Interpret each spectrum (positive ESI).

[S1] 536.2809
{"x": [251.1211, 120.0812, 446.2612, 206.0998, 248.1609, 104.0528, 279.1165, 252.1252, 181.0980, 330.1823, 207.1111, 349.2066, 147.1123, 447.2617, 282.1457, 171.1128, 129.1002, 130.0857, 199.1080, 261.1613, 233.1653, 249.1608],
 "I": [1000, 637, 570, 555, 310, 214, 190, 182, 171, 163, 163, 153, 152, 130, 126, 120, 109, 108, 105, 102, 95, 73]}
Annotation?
Low-mass fragments fit 171.1128 C8H15N2O2+, 120.0812 C8H10N+. Commonly read as 120.0812 (phenylalanine immonium), though other structures fit. RT = 3.7 min

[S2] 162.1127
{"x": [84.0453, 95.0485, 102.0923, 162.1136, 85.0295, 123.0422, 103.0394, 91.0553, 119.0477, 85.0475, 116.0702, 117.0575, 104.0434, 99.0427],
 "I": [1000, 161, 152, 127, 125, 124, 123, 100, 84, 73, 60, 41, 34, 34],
 "label": ["C4H6NO+", "C6H7O+", "C5H12NO+", "precursor", "", "", "C4H7O3+", "C7H7+", "", "", "C5H10NO2+", "", "", ""]}
Identity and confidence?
The ion is C7H16NO3+. This scan alone may not settle the call. RT = 0.3 min

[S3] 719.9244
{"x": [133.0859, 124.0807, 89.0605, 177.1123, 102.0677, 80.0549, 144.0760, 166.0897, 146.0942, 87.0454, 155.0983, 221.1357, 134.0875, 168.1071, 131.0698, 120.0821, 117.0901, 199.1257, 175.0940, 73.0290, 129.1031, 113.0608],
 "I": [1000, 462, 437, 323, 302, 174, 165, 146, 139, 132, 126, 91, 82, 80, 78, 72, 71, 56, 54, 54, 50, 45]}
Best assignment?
Low-mass fragments fit 133.0859 C6H13O3+, 73.0290 C3H5O2+. Commonly read as 133.0859 (polyethylene glycol unit), though other structures fit. RT = 4.7 min

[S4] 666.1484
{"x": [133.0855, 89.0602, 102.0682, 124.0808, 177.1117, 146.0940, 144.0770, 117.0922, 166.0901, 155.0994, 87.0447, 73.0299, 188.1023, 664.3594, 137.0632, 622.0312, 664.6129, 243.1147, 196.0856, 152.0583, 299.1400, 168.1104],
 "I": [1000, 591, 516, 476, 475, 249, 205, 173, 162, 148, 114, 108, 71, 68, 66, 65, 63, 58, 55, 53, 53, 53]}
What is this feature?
Low-mass fragments fit 144.0770 C5H10N3O2+, 89.0602 C4H9O2+, 87.0447 C4H7O2+. Commonly read as 89.0602 (polyethylene glycol unit), though other structures fit. RT = 4.6 min

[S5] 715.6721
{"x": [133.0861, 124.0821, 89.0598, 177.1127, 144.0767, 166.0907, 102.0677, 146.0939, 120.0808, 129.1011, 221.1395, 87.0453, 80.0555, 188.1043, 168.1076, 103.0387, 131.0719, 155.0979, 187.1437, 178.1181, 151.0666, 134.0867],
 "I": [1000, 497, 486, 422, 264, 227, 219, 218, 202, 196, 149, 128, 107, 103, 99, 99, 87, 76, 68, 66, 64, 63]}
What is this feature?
Low-mass fragments fit 144.0767 C5H10N3O2+, 133.0861 C6H13O3+, 120.0808 C8H10N+, 103.0387 C4H7O3+, 89.0598 C4H9O2+. Commonly read as 133.0861 (polyethylene glycol unit), 120.0808 (phenylalanine immonium), 89.0598 (polyethylene glycol unit), though other structures fit. RT = 4.7 min

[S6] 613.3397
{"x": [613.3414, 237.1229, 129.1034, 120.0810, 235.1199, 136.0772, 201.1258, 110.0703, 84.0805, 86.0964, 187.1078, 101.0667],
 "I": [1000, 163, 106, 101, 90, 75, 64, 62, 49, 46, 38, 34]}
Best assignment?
Low-mass fragments fit 120.0810 C8H10N+, 86.0964 C5H12N+, 84.0805 C5H10N+. Commonly read as 120.0810 (phenylalanine immonium), 86.0964 (leucine or isoleucine immonium), 84.0805 (lysine or pipecolate immonium), though other structures fit. RT = 3.3 min

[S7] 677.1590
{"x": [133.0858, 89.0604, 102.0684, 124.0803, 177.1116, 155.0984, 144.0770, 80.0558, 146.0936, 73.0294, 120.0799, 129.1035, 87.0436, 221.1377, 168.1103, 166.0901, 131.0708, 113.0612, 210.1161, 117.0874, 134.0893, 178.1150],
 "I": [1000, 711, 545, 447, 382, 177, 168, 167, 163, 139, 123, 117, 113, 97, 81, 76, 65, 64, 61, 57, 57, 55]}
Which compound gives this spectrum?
Low-mass fragments fit 144.0770 C5H10N3O2+, 133.0858 C6H13O3+, 131.0708 C6H11O3+, 89.0604 C4H9O2+, 87.0436 C4H7O2+. Commonly read as 133.0858 (polyethylene glycol unit), 89.0604 (polyethylene glycol unit), though other structures fit. RT = 4.6 min

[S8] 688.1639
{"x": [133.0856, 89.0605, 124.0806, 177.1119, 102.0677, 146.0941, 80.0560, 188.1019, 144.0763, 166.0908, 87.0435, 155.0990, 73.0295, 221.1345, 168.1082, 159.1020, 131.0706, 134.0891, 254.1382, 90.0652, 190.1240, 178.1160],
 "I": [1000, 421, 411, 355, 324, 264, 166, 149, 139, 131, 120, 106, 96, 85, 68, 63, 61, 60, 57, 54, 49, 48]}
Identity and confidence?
Low-mass fragments fit 159.1020 C8H15O3+, 144.0763 C5H10N3O2+, 131.0706 C6H11O3+. RT = 4.7 min

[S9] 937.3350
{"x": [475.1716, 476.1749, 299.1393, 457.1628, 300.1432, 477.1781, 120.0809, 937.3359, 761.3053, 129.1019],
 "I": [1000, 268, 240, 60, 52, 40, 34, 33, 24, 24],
 "label": ["", "", "C17H19N2O3+", "", "", "", "", "precursor", "", ""]}
What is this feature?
[M+H]+ of C45H52N4O18; a weak lead is Bilirubin diglucuronide, C=CC1=C(C)C(=Cc2[nH]c(Cc3[nH]c(C=C4NC(=O)C(C)=C4C=C)c(C)c3CCC(=O)OC3OC(C(=O)O)C(O)C(O)C3O)c(CCC(=O)OC3OC(C(=O)O)C(O)C(O)C3O)c2C)NC1=O or something close to it. RT = 4.6 min.
Structure candidates for C45H52N4O18 [M+H]+, most likely first: 0.30 Bilirubin diglucuronide, C=CC1=C(C)C(=Cc2[nH]c(Cc3[nH]c(C=C4NC(=O)C(C)=C4C=C)c(C)c3CCC(=O)OC3OC(C(=O)O)C(O)C(O)C3O)c(CCC(=O)OC3OC(C(=O)O)C(O)C(O)C3O)c2C)NC1=O; 0.04 C=CC1=C(C)C(OC(=O)C2OC(O)C(O)C(O)C2O)=NC1=Cc1[nH]c(Cc2[nH]c(C=C3N=C(OC(=O)C4OC(O)C(O)C(O)C4O)C(C=C)=C3C)c(C)c2CCC(=O)O)c(CCC(=O)O)c1C; 0.66 something else

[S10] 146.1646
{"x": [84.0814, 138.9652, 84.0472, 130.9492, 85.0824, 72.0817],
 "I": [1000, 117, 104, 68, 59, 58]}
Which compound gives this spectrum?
The ion is C7H20N3+. This scan alone may not settle the call. Some main peaks are unassigned, so the spectrum may be mixed. RT = 0.2 min

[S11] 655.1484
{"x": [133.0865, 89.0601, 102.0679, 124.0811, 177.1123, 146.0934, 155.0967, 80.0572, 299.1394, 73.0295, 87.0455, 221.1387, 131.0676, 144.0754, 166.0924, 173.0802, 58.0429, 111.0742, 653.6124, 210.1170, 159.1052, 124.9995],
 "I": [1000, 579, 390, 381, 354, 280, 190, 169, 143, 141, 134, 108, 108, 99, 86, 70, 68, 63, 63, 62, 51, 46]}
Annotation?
Low-mass fragments fit 133.0865 C6H13O3+, 89.0601 C4H9O2+. Commonly read as 133.0865 (polyethylene glycol unit), 89.0601 (polyethylene glycol unit), though other structures fit. RT = 4.6 min

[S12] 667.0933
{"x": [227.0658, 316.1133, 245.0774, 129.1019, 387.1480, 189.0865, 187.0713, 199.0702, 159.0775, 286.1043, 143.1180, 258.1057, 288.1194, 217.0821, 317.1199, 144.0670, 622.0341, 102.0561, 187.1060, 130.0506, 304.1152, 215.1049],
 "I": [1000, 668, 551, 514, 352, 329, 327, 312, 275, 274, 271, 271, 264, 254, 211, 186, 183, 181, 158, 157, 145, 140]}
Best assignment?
Losses from the precursor: C2H7N to 622.0341. Low-mass fragments fit 143.1180 C7H15N2O+, 130.0506 C5H8NO3+. RT = 3.0 min

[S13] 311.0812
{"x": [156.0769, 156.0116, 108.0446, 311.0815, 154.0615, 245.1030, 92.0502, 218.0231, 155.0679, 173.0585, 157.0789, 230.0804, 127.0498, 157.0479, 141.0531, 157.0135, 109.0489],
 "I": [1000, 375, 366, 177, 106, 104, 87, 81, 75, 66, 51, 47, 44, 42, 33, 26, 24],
 "label": ["C6H10N3O2+ from *Nc1cc(OC)nc(OC)n1", "C6H6NO2S+ from *S(=O)(=O)c1ccc(N)cc1", "C6H6NO+", "precursor", "C6H8N3O2+ from *Nc1cc(OC)nc(OC)n1", "C12H13N4O2+", "C6H6N+ from *c1ccc(N)cc1", "C6H8N3O4S+ from *S(=O)(=O)Nc1cc(OC)nc(OC)n1", "", "", "", "", "C5H7N2O2+", "", "", "", ""]}
Best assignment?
[M+H]+ of C12H14N4O4S, probably Sulfadimethoxine, COc1cc(NS(=O)(=O)c2ccc(N)cc2)nc(OC)n1. RT = 3.8 min.
Structure candidates for C12H14N4O4S [M+H]+, most likely first: 0.79 Sulfadimethoxine, COc1cc(NS(=O)(=O)c2ccc(N)cc2)nc(OC)n1; 0.09 sulphamoprine, COc1cc(OC)nc(NS(=O)(=O)c2ccc(N)cc2)n1; 0.05 Sulfadoxine, COc1ncnc(NS(=O)(=O)c2ccc(N)cc2)c1OC; 0.07 something else

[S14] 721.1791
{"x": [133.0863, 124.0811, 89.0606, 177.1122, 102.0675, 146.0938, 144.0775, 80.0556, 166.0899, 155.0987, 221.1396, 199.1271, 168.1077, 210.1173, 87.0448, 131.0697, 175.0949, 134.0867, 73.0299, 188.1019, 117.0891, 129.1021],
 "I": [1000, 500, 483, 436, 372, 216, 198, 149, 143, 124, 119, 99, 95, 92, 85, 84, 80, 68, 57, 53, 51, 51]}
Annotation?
Low-mass fragments fit 133.0863 C6H13O3+, 129.1021 C6H13N2O+. Commonly read as 133.0863 (polyethylene glycol unit), though other structures fit. RT = 4.7 min

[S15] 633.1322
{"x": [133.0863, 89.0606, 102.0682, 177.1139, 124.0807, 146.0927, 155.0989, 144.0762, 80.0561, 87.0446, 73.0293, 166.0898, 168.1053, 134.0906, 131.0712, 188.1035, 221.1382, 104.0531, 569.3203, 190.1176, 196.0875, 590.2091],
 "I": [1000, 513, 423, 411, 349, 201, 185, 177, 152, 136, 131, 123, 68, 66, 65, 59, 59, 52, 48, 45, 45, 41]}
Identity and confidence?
Low-mass fragments fit 146.0927 C5H12N3O2+, 133.0863 C6H13O3+, 87.0446 C4H7O2+. Commonly read as 133.0863 (polyethylene glycol unit), though other structures fit. RT = 4.6 min

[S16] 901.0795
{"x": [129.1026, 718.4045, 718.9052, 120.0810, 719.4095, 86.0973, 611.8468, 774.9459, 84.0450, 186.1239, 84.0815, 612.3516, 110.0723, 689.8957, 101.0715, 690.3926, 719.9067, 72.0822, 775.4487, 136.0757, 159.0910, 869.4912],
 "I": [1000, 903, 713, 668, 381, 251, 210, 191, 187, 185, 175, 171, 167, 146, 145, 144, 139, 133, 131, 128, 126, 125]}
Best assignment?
Low-mass fragments fit 136.0757 C8H10NO+, 129.1026 C6H13N2O+, 120.0810 C8H10N+, 101.0715 C4H9N2O+, 84.0815 C5H10N+, 84.0450 C4H6NO+. Commonly read as 120.0810 (phenylalanine immonium), 84.0815 (lysine or pipecolate immonium), 84.0450 (glutamate or glutamine fragment), though other structures fit. RT = 4.4 min

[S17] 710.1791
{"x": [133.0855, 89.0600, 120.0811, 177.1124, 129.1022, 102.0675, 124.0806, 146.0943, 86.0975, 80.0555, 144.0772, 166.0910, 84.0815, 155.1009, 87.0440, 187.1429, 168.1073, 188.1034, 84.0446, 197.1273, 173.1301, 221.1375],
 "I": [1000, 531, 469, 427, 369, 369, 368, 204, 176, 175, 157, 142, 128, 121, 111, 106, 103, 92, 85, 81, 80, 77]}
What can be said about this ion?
Low-mass fragments fit 144.0772 C5H10N3O2+, 129.1022 C6H13N2O+, 120.0811 C8H10N+, 89.0600 C4H9O2+, 87.0440 C4H7O2+, 84.0446 C4H6NO+. Commonly read as 120.0811 (phenylalanine immonium), 89.0600 (polyethylene glycol unit), though other structures fit. RT = 4.7 min

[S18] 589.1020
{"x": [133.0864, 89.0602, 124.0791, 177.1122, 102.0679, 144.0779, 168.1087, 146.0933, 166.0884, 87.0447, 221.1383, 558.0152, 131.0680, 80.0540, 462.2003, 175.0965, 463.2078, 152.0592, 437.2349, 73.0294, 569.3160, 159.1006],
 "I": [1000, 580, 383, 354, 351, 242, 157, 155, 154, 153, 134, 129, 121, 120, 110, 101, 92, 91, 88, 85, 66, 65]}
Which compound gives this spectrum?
Low-mass fragments fit 133.0864 C6H13O3+, 89.0602 C4H9O2+, 87.0447 C4H7O2+. Commonly read as 133.0864 (polyethylene glycol unit), 89.0602 (polyethylene glycol unit), though other structures fit. RT = 4.5 min

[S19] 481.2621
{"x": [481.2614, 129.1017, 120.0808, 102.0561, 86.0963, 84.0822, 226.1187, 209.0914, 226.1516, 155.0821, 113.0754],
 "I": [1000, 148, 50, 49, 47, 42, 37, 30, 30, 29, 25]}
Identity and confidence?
Low-mass fragments fit 155.0821 C7H11N2O2+, 120.0808 C8H10N+, 86.0963 C5H12N+. Commonly read as 120.0808 (phenylalanine immonium), 86.0963 (leucine or isoleucine immonium), though other structures fit. RT = 3.0 min

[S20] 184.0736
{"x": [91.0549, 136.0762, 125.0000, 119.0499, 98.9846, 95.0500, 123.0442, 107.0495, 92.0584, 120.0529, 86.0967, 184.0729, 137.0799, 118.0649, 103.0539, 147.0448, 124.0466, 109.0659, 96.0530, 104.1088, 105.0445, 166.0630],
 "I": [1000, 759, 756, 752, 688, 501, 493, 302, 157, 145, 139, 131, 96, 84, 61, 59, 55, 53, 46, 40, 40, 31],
 "label": ["", "", "C2H6O4P+", "", "H4O4P+", "", "", "", "", "", "C5H12N+", "precursor", "", "", "", "", "", "", "", "", "", ""]}
Annotation?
The ion is C5H15NO4P+. This scan alone may not settle the call. RT = 0.3 min

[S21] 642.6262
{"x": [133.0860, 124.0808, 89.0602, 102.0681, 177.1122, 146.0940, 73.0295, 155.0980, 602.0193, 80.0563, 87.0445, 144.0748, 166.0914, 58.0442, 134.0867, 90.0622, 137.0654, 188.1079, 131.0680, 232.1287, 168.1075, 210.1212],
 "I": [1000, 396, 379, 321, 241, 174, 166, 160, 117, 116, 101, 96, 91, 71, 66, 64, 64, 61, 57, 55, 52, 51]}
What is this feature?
Low-mass fragments fit 133.0860 C6H13O3+, 89.0602 C4H9O2+, 87.0445 C4H7O2+. Commonly read as 133.0860 (polyethylene glycol unit), 89.0602 (polyethylene glycol unit), though other structures fit. RT = 4.6 min

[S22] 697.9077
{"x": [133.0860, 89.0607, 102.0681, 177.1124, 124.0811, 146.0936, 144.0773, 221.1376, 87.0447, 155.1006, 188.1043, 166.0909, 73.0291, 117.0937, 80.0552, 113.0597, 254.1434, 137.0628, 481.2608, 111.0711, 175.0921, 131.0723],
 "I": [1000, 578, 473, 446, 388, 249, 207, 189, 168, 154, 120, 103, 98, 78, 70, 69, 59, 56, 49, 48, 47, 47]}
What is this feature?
Low-mass fragments fit 133.0860 C6H13O3+, 113.0597 C6H9O2+, 87.0447 C4H7O2+, 73.0291 C3H5O2+. Commonly read as 133.0860 (polyethylene glycol unit), though other structures fit. RT = 4.7 min

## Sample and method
Source: Homo sapiens
MS platform: impact
Clinical group: inflammatory bowel disease
Material: intestinal biopsy
Keywords: IBD, Biopsy, GNPS, metabolomics
